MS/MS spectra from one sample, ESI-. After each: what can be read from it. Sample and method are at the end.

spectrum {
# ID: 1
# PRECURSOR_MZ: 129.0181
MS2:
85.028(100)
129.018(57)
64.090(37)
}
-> Reads as inorganic or metal-containing ion. A better scan would help confirm this. The spectrum may be mixed. Elutes at 848 s. Collision energy 21.5.

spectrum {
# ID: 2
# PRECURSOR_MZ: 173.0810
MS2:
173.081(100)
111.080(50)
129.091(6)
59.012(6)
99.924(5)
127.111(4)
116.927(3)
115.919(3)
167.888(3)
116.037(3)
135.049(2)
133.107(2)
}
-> Reads as inorganic or metal-containing ion. A better scan would help confirm this. Elutes at 849 s. Collision energy 21.5.

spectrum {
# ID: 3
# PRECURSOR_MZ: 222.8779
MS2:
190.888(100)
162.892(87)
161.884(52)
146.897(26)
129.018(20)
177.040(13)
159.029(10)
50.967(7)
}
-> Reads as inorganic or metal-containing ion. Elutes at 849 s. Collision energy 21.5.

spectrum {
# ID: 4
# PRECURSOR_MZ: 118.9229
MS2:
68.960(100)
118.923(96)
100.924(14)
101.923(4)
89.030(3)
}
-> Reads as inorganic or metal-containing ion. The spectrum may be mixed. Elutes at 849 s. Collision energy 21.5.

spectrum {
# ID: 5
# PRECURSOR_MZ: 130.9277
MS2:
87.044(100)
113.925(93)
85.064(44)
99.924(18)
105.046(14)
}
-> Reads as inorganic or metal-containing ion. The spectrum may be mixed. Elutes at 849 s. Collision energy 21.5.

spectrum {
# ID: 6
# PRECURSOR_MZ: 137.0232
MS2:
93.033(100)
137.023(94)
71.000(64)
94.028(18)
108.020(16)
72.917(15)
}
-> Precursor loses CO2 to 93.033. No formula scored well. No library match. Elutes at 849 s. Collision energy 21.5.

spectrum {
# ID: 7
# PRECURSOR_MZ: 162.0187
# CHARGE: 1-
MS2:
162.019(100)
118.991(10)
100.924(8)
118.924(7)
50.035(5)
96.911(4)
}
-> Reads as inorganic or metal-containing ion. A better scan would help confirm this. Elutes at 849 s. Collision energy 21.5.

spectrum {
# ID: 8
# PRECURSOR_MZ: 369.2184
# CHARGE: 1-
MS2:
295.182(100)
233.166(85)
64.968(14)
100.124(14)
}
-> Ion formula probably C22H29N2O3-. A better scan would help confirm this. Elutes at 850 s. Collision energy 21.5.
Assigned peaks: 233.166 C14H21N2O-; 295.182 C19H23N2O- loss of C3H6O2

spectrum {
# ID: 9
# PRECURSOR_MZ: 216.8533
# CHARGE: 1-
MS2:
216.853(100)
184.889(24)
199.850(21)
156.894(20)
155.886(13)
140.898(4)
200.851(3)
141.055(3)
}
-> Reads as inorganic or metal-containing ion. Elutes at 850 s. Collision energy 21.5.

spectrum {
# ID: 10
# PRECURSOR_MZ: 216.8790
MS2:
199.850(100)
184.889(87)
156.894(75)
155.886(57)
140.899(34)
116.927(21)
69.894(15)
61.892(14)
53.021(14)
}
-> Reads as inorganic or metal-containing ion. The spectrum may be mixed. Elutes at 851 s. Collision energy 21.5.

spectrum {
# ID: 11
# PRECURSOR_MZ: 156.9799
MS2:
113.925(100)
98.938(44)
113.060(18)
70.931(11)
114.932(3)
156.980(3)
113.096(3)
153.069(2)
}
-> Reads as inorganic or metal-containing ion. Elutes at 851 s. Collision energy 21.5.

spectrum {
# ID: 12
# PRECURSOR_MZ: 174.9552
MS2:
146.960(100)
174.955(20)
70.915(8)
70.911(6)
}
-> Ion formula probably C4ClN2O4-. Elutes at 852 s. Collision energy 21.5.
Assigned peaks: 146.960 C3ClN2O3- loss of CO; 174.955 C4ClN2O4- precursor
Structure candidates for C4HClN2O4 [M-H]-, most likely first: O=C1NC(=O)C(=O)N(Cl)C1=O (in silico): 11%; 1-chloro-1,3-diazinane-2,4,5,6-tetrone, O=C1NC(=O)N(Cl)C(=O)C1=O: 9%; not listed: 80%

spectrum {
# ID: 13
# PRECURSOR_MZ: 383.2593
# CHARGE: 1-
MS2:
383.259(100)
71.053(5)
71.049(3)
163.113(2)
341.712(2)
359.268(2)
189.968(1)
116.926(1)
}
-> The ion is C25H35O3-. A better scan would help confirm this. Elutes at 853 s. Collision energy 21.5.

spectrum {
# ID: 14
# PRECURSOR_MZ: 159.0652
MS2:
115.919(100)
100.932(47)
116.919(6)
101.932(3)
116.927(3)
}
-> Reads as inorganic or metal-containing ion. The spectrum may be mixed. Elutes at 853 s. Collision energy 21.5.

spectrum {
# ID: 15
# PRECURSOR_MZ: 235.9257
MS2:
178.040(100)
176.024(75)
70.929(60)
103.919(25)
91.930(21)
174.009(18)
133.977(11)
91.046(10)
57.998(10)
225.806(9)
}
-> Reads as inorganic or metal-containing ion. A better scan would help confirm this. The spectrum may be mixed. Elutes at 853 s. Collision energy 21.5.

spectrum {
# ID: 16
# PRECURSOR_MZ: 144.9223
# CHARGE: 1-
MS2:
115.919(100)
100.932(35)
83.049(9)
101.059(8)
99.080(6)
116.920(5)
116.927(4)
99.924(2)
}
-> Reads as inorganic or metal-containing ion. Elutes at 854 s. Collision energy 21.5.

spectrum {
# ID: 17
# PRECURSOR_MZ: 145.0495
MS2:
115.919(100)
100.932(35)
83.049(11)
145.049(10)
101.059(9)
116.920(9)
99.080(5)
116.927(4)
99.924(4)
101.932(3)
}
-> Reads as inorganic or metal-containing ion. The spectrum may be mixed. Elutes at 854 s. Collision energy 21.5.

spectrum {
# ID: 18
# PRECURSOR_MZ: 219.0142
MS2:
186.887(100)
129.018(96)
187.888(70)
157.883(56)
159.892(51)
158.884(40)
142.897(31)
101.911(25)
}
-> Reads as inorganic or metal-containing ion. Elutes at 854 s. Collision energy 21.5.

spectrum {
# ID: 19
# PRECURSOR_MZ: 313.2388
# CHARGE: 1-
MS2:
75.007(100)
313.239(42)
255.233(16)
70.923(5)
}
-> The ion is C18H33O4-. Much of the strong signal is not assigned to this ion. Elutes at 854 s. Collision energy 21.5.

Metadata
Source: Solanum lycopersicum
Acquired on: Thermo Q Exactive Plus Orbitrap
Material: roots
Extract: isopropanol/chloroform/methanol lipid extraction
Method: C30 reversed phase, negative mode
Treatment: hypoxia (48 h waterlogging)
Strain: Moneymaker
Sample: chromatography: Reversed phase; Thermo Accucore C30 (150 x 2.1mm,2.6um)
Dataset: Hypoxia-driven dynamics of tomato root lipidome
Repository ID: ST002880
